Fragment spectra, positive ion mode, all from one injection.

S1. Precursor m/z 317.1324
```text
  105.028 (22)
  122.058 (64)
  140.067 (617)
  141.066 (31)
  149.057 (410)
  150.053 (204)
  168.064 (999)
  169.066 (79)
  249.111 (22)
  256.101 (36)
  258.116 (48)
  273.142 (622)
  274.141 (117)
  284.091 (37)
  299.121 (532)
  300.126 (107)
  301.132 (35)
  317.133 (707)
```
Losses from the precursor: H2O to 299.121, CO2 to 273.142. Observed at 143 s.

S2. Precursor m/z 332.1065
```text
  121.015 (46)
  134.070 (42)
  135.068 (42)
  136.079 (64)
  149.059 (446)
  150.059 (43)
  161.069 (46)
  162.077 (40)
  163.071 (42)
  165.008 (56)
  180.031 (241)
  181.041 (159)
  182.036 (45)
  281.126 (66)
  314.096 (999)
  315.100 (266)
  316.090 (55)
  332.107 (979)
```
Ion formula probably C16H18N3O3S+. (p = 0.51). Observed at 149 s.
Peak assignments: 332.107 precursor; 314.096 C16H16N3O2S+ (H2O lost); 161.069 C9H9N2O+ (C7H9NO2S lost); 149.059 C9H9O2+ (C7H9N3OS lost); 134.070 C7H8N3+ (C9H10O3S lost)

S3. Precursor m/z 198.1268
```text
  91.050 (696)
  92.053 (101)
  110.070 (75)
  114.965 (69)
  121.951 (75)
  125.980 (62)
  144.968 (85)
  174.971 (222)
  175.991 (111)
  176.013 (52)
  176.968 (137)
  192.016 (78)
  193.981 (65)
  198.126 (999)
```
Composition C14H16N+; not identified further. A better scan would help confirm this. Observed at 156 s.

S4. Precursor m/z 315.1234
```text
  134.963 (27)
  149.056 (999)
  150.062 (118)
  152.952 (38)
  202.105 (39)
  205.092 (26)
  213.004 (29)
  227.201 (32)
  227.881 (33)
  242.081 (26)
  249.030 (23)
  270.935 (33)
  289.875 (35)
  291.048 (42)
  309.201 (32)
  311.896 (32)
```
Ion formula probably C18H19O5+. A better scan would help confirm this. Some main peaks are unassigned, so the spectrum may be mixed. Observed at 159 s.

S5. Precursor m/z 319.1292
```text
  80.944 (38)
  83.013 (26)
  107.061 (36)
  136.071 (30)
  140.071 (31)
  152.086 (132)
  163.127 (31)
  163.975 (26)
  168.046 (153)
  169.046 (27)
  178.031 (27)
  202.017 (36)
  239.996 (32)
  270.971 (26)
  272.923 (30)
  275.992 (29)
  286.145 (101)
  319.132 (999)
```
Composition C19H20NaO3+; not identified further. This ion alone may not settle the call. Observed at 160 s.

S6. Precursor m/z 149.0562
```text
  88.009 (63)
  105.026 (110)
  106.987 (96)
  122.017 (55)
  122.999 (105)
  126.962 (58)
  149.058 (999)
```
Ion formula probably C7H10NaO2+. A better scan would help confirm this. Observed at 160 s.

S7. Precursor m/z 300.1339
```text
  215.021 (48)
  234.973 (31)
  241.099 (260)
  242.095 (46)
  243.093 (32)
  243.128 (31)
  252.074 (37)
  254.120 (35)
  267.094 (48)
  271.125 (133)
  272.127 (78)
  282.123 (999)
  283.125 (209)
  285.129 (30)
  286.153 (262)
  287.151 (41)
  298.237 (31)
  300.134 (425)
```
Likely formula C16H17N3O3 ([M+H]+, ion C16H18N3O3+). (p = 0.79). Observed at 163 s.
Peak assignments: 300.134 precursor; 282.123 C16H16N3O2+ (H2O lost); 241.099 C14H13N2O2+ (C2H5NO lost)

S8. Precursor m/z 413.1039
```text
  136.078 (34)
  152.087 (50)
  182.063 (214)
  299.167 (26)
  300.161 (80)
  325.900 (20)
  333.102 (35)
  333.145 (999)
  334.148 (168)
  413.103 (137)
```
Losses from the precursor: SO3 to 333.145. Tentative formulas, best first: C14H25N2O8S2+, score 0.10. Observed at 170 s.

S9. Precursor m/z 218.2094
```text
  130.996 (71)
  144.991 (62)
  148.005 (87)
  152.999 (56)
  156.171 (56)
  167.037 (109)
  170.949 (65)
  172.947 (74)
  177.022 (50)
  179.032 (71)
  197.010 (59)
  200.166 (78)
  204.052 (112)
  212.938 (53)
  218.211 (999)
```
Ion formula probably C12H28NO2+. A better scan would help confirm this. Observed at 171 s.

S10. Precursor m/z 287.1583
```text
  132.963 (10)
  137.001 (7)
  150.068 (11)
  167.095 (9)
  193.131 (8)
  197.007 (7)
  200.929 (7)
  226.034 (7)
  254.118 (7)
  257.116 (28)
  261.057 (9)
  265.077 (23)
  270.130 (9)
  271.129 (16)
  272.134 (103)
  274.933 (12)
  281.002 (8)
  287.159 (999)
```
Tentative formulas, best first: C13H23N2O5+, score 0.54. If right, neutral C13H22N2O5, [M+H]+. Under C13H23N2O5+: fragments: 271.129 C12H19N2O5+, 270.130 C13H20NO5+, 193.131 C11H17N2O+. Observed at 173 s.

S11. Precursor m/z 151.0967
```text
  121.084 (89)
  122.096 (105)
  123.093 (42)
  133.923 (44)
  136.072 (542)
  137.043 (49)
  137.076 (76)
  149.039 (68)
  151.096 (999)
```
Ion formula probably C6H15O4+. A better scan would help confirm this. (p = 0.72). Observed at 173 s.
Chance of each structure for C6H14O4 [M+H]+: Triethylene glycol, OCCOCCOCCO, p=0.09; 4-(hydroxymethyl)pentane-1,2,5-triol, OCC(O)CC(CO)CO, p=0.03; something else, p=0.88
Peak assignments: 151.096 precursor; 121.084 C5H13O3+ (CH2O lost)

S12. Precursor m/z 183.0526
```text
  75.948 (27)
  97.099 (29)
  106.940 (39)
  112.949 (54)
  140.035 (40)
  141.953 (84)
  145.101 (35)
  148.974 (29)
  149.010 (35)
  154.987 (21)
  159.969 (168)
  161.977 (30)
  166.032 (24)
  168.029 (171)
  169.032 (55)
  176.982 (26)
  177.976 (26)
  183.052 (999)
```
Likely inorganic or metal-containing ion. A better scan would help confirm this. (p = 0.78). Observed at 174 s.

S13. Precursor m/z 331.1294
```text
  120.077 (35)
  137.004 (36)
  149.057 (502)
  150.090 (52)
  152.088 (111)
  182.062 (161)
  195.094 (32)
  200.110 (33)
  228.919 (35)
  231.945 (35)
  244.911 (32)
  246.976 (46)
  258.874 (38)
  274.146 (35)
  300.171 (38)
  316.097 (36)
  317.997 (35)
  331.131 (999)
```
Tentatively Ufiprazole, COc1ccc2nc(SCc3ncc(C)c(OC)c3C)[nH]c2c1 or a related isomer (C17H19N3O2S, [M+H]+). What was isolated is the M+1 isotope of that ion. (p = 0.67). Observed at 176 s.

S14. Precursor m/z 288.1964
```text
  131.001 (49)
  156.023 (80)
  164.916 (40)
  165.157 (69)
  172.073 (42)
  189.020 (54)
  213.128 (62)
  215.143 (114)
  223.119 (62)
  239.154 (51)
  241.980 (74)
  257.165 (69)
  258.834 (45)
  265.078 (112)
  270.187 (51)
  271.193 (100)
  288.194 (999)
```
Ion formula probably C18H26NO2+. A better scan would help confirm this. Observed at 186 s.

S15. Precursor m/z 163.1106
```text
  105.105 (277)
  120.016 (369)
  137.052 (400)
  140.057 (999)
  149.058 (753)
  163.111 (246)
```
Ion formula probably C11H15O+. A better scan would help confirm this. Some main peaks are unassigned, so the spectrum may be mixed. Observed at 189 s.

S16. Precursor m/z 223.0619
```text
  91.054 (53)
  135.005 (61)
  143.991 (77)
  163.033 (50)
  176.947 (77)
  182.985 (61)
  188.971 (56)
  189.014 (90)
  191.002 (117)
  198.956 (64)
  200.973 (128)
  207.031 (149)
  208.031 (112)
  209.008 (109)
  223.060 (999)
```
Likely siloxane background ion. A better scan would help confirm this. (p = 0.93). Observed at 216 s.

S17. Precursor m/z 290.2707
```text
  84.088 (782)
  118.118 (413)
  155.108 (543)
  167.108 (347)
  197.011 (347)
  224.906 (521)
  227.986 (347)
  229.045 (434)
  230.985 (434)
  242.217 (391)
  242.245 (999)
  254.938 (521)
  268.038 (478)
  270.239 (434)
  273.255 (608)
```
Ion formula probably C16H36NO3+. A better scan would help confirm this. Observed at 226 s.

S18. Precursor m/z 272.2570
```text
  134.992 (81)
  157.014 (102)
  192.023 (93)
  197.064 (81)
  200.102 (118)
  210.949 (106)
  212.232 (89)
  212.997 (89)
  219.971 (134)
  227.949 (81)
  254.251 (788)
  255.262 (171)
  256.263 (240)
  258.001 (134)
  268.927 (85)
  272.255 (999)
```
Ion formula probably C16H34NO2+. A better scan would help confirm this. Observed at 228 s.

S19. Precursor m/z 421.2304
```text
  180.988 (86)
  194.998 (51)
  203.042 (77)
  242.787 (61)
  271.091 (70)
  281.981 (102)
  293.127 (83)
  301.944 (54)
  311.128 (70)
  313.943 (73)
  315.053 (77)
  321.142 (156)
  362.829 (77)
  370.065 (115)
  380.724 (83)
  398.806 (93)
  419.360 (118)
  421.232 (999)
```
Composition C18H39NaO7P+; not identified further. A better scan would help confirm this. Observed at 275 s.

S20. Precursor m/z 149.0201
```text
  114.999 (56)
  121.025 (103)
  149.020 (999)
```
Ion formula probably C6H6NaO3+. A better scan would help confirm this. (p = 0.88). Observed at 279 s.
Chance of each structure for C6H6O3 [M+Na]+: Methyl 2-furoate, COC(=O)c1ccco1, p=0.12; something else, p=0.88
Peak assignments: 149.020 precursor; 121.025 C5H6NaO2+ (CO lost)

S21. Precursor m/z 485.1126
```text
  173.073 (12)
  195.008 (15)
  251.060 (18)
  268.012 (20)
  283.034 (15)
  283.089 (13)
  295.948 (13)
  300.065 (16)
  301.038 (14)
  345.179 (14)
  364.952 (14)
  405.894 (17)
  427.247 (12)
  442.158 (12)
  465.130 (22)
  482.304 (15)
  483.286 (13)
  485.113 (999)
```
Ion formula probably C23H21F3N2NaO3S+. This ion alone may not settle the call. Observed at 304 s.

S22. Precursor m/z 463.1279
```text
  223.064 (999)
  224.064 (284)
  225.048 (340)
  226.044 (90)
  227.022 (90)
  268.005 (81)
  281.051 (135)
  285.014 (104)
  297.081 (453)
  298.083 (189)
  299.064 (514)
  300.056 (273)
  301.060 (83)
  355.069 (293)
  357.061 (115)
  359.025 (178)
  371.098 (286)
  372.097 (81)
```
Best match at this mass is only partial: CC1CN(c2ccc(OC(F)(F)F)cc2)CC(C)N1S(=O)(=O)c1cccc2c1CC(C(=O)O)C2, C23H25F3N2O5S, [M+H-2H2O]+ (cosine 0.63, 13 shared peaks). Observed at 304 s.

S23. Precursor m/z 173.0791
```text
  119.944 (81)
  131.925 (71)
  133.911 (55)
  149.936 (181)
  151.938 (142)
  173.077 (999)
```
Likely inorganic or metal-containing ion. A better scan would help confirm this. (p = 0.77). Observed at 306 s.

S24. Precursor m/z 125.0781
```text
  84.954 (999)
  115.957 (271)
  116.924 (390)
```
Likely inorganic or metal-containing ion. A better scan would help confirm this. (p = 0.68). Observed at 306 s.

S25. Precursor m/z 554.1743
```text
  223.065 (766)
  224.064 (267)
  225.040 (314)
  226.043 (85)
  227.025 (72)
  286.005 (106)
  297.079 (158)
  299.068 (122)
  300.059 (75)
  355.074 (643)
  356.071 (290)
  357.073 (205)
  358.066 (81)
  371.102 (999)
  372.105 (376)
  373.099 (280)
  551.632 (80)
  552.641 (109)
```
Likely siloxane background ion. (p = 0.95). Observed at 325 s.

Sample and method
Source: Homo sapiens
Instrument: maXis
Sample: run type: standard
Data set: DrugMetabolism
Tags: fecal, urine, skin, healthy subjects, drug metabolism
